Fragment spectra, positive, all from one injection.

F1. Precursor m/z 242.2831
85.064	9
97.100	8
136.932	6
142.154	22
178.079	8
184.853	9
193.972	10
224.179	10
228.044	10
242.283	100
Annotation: Composition C16H36N+; not identified further. This scan alone may not settle the call. Elutes at 4.7 min.

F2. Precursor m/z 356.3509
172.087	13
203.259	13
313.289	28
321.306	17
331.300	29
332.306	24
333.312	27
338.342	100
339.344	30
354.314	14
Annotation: Best ion formula, uncertain: C22H46NO2+. Elutes at 7.1 min.

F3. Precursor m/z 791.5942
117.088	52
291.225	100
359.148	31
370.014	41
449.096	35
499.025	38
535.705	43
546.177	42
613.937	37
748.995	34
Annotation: Best ion formula, uncertain: C42H84N2O9P+. This scan alone may not settle the call. Elutes at 5.8 min.

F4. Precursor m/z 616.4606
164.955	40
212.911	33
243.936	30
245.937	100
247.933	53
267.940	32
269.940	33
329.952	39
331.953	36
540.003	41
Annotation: Best ion formula, uncertain: C30H66NO11+. This scan alone may not settle the call. Much of the strong signal is not assigned to this ion. Elutes at 5.0 min.

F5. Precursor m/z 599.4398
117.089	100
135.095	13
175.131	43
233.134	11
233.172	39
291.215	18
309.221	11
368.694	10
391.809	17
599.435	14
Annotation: Composition C30H63O11+; not identified further. This scan alone may not settle the call. Much of the strong signal is not assigned to this ion. Elutes at 5.0 min.

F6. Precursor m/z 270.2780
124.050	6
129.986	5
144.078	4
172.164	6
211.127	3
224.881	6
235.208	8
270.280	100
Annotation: Composition C17H36NO+; not identified further. This scan alone may not settle the call. Elutes at 7.6 min.

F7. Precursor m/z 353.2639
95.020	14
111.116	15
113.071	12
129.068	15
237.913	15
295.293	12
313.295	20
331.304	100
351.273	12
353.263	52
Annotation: Best ion formula, uncertain: C19H38NaO4+. This ion alone may not settle the call. Much of the strong signal is not assigned to this ion. Elutes at 7.2 min.

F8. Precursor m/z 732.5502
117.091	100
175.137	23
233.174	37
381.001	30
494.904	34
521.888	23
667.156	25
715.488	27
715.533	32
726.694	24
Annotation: Best ion formula, uncertain: C36H78NO13+. This scan alone may not settle the call. Elutes at 5.6 min.

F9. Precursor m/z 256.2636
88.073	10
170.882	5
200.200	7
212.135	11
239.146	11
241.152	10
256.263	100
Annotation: Best ion formula, uncertain: C16H34NO+. Elutes at 7.1 min.

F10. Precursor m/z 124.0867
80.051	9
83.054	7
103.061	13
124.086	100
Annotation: Best ion formula, uncertain: C6H10N3+. This scan alone may not settle the call. Elutes at 7.2 min.

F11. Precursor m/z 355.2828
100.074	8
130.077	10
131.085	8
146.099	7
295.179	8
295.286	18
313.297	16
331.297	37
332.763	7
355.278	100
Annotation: Fragments with one fitting formula: 131.085 C10H11+. Formula: undetermined. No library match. Elutes at 6.7 min.

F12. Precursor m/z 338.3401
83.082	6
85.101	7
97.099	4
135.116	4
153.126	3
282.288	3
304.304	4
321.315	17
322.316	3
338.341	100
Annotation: Likely the lipid FA 22:1 amide (C22H43NO, [M+H]+). Elutes at 8.4 min.
Peak formulas, by exact mass: 85.101 C6H13+; 135.116 C10H15+; 321.315 C22H41O+ loss of NH3; 338.341 C22H44NO+ (precursor)

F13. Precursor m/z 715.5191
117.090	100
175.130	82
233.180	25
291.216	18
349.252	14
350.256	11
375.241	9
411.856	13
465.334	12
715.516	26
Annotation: Best ion formula, uncertain: C36H75O13+. This scan alone may not settle the call. Elutes at 5.6 min.

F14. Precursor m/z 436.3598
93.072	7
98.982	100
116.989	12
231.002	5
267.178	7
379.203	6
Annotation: Best ion formula, uncertain: C24H52O4P+. What was isolated is the M+1 isotope of that ion. Elutes at 7.8 min.

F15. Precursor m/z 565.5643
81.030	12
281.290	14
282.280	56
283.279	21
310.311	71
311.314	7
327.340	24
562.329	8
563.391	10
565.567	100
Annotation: [M+H]+ of C36H72N2O2; a weak lead is N-[2-(hexadecanoylamino)ethyl]octadecanamide, CCCCCCCCCCCCCCCCCC(=O)NCCNC(=O)CCCCCCCCCCCCCCC or something close to it. This scan alone may not settle the call. Elutes at 8.9 min.
Possible structures for C36H72N2O2 [M+H]+ (probability): N-[2-(hexadecanoylamino)ethyl]octadecanamide, CCCCCCCCCCCCCCCCCC(=O)NCCNC(=O)CCCCCCCCCCCCCCC (64%); not listed (36%)
Peak formulas, by exact mass: 282.280 C18H36NO+; 310.311 C20H40NO+; 565.567 C36H73N2O2+ (precursor)

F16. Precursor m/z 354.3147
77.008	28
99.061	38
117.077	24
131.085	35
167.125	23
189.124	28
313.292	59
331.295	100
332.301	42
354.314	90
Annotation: Best ion formula, uncertain: C23H41NNa+. This ion alone may not settle the call. Much of the strong signal is not assigned to this ion. Elutes at 7.0 min.

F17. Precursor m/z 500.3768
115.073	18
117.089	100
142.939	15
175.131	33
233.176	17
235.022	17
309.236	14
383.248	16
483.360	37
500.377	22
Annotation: Composition C24H54NO9+; not identified further. This scan alone may not settle the call. Much of the strong signal is not assigned to this ion. Elutes at 4.4 min.

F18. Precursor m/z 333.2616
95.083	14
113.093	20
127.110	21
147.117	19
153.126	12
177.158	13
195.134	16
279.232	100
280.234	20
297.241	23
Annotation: Best ion formula, uncertain: C18H37O5+. This scan alone may not settle the call. Much of the strong signal is not assigned to this ion. Elutes at 4.8 min.

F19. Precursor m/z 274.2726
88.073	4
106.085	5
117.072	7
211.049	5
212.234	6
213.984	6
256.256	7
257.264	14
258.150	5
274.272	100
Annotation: Best ion formula, uncertain: C16H36NO2+. This scan alone may not settle the call. Elutes at 5.2 min.

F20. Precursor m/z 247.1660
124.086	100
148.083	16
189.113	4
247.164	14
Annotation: Best ion formula, uncertain: C12H19N6+. Elutes at 7.5 min.
Peak formulas, by exact mass: 124.086 C6H10N3+ loss of C6H9N3; 189.113 C10H13N4+ loss of C2H6N2; 247.164 C12H19N6+ (precursor)

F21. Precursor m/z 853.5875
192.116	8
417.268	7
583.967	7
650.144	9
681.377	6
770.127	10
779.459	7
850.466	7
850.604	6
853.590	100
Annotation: Best ion formula, uncertain: C42H86NaO15+. This ion alone may not settle the call. Elutes at 6.1 min.

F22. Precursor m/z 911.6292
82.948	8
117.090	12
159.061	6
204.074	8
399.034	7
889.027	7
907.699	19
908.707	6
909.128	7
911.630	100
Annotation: Best ion formula, uncertain: C45H92NaO16+. This ion alone may not settle the call. Elutes at 6.4 min.

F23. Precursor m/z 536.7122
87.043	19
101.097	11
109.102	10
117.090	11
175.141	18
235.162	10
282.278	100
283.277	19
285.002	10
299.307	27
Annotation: Fragments with one fitting formula: 109.102 C8H13+, 101.097 C6H13O+. Formula: undetermined. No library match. Elutes at 8.7 min.

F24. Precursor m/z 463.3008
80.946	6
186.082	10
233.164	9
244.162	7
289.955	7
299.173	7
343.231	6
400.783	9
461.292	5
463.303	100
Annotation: Best ion formula, uncertain: C25H44NaO6+. This ion alone may not settle the call. Elutes at 6.4 min.

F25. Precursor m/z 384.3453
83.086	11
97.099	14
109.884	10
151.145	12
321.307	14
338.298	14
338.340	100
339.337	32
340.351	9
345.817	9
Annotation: Best ion formula, uncertain: C23H46NO3+. Elutes at 7.7 min.
Peak formulas, by exact mass: 83.086 C6H11+; 338.340 C22H44NO+ loss of CH2O2

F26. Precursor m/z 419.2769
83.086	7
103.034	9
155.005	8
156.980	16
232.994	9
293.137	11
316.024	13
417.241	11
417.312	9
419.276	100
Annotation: Best ion formula, uncertain: C25H39O5+. This scan alone may not settle the call. Elutes at 6.5 min.

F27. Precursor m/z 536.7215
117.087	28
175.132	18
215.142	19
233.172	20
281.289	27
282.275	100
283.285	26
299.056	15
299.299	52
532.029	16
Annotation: Formula: undetermined. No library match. Elutes at 8.7 min.

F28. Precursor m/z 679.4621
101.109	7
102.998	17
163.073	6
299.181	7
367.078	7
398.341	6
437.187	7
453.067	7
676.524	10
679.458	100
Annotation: Best ion formula, uncertain: C33H68NaO12+. This ion alone may not settle the call. Elutes at 5.3 min.

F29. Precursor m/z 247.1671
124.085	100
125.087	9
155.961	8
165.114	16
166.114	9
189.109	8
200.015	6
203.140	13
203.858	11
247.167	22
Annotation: Best ion formula, uncertain: C12H19N6+. This scan alone may not settle the call. Much of the strong signal is not assigned to this ion. Elutes at 7.9 min.

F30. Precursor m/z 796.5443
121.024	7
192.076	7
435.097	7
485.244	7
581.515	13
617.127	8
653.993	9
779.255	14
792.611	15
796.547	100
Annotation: Best ion formula, uncertain: C42H80NNaO9P+. This ion alone may not settle the call. Elutes at 5.9 min.

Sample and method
Acquired on: maXis
Study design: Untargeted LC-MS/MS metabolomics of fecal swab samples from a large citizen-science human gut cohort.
Run type: blank
Study: AmericanGut3K dataset
